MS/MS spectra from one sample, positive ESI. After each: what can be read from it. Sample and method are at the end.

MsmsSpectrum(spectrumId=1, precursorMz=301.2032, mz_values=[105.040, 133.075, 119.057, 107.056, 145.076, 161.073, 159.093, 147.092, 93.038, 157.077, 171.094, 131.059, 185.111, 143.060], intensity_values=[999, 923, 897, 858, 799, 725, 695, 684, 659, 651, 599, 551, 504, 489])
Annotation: Fragments with one fitting formula: 157.077 C10H9N2+, 143.060 C9H7N2+. Formula: undetermined. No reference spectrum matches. tR 3.5 min.

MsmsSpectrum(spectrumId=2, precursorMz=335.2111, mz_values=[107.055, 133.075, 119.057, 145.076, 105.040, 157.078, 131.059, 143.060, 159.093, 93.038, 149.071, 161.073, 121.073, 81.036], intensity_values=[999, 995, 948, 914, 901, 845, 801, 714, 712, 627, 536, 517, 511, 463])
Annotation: Fragments with one fitting formula: 143.060 C9H7N2+. Formula: undetermined. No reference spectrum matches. tR 3.6 min.

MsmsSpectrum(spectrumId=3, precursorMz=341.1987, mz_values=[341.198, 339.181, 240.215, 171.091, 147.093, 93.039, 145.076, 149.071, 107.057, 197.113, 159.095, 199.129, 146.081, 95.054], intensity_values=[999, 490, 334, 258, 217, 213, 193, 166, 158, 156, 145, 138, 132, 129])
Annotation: Fragments with one fitting formula: 171.091 C11H11N2+. Formula: undetermined. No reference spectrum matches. tR 3.7 min.

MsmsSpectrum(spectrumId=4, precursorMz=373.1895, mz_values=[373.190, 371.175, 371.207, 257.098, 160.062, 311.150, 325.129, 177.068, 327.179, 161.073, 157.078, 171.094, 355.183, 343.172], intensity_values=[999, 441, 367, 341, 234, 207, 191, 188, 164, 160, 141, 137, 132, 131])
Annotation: Fragments with one fitting formula: 160.062 C7H6N5+. Formula: undetermined. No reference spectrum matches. tR 3.7 min.

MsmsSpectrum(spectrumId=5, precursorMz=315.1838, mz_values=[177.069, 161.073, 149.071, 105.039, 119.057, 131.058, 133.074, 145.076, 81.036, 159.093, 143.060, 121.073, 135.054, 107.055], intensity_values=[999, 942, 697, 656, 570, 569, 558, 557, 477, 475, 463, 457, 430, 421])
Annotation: Fragments with one fitting formula: 143.060 C9H7N2+. Formula: undetermined. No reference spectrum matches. tR 3.7 min.

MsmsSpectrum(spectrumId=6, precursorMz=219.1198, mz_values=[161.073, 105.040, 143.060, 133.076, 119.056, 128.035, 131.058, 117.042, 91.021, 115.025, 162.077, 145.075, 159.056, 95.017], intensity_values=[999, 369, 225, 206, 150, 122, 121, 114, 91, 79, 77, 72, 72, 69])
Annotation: Formula: undetermined. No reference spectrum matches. tR 3.7 min.

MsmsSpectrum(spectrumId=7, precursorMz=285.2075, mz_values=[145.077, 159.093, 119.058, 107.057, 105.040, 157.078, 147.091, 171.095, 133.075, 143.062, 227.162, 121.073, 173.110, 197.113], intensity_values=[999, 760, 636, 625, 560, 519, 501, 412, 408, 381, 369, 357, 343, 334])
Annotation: Formula: undetermined. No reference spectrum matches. tR 3.8 min.

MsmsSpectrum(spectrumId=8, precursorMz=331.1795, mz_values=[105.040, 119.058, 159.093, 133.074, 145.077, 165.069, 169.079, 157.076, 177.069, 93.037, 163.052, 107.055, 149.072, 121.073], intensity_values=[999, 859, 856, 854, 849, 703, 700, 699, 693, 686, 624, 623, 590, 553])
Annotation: Fragments with one fitting formula: 157.076 C10H9N2+. Formula: undetermined. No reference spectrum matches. tR 3.9 min.

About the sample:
Species: Sarcophyton glaucum
Acquired on: maXis
Latitude and longitude as deposited: 7.31 N, 134.52 E
Material: soft coral crude extract
Strain: S. glaucum clade D
Method: C18 reverse phase, ESI positive, maXis
Setting: KB Channel
Extract: dichloromethane-methanol (1:1)
Study: Sarcophyton coral samples from Palau
